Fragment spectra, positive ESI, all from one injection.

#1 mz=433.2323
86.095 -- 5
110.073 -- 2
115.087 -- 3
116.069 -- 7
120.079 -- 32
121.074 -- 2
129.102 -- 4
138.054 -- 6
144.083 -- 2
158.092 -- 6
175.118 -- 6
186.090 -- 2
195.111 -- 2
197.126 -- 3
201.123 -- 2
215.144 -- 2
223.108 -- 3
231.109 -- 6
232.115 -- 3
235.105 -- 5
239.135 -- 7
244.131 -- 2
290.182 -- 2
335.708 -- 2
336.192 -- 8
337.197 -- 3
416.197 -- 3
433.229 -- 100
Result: Low-mass fragments fit 129.102 C6H13N2O+, 116.069 C5H10NO2+, 115.087 C5H11N2O+, 86.095 C5H12N+. Ranked ion formulas (unconfirmed): C23H33N2O6+, score 0.11. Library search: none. RT = 1.5 min

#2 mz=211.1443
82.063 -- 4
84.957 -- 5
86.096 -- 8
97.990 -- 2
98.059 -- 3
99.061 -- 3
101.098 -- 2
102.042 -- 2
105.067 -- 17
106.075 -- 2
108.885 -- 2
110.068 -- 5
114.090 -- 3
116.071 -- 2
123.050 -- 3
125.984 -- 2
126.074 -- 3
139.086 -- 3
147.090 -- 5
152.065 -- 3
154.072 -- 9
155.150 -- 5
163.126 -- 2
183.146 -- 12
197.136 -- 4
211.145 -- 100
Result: Best ion formula, uncertain: C11H19N2O2+. Possibly formed in the source. RT = 1.5 min

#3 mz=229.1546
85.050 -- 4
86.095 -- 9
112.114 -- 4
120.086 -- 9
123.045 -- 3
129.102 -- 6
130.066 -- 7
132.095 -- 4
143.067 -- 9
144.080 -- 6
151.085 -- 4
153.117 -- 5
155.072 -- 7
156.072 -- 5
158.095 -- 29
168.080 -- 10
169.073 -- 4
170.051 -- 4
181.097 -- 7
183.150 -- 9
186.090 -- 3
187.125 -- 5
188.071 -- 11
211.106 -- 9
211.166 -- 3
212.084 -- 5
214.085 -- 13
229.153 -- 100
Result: Best ion formula, uncertain: C11H21N2O3+. A better scan would help confirm this. RT = 1.5 min

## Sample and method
Source: Escherichia coli
Mass spectrometer: maXis 4G
Material: culture supernatant
Extract: solid-phase extraction, methanol eluate
Medium: tryptic soy broth
Study: AMG Bloom Attack
Accession: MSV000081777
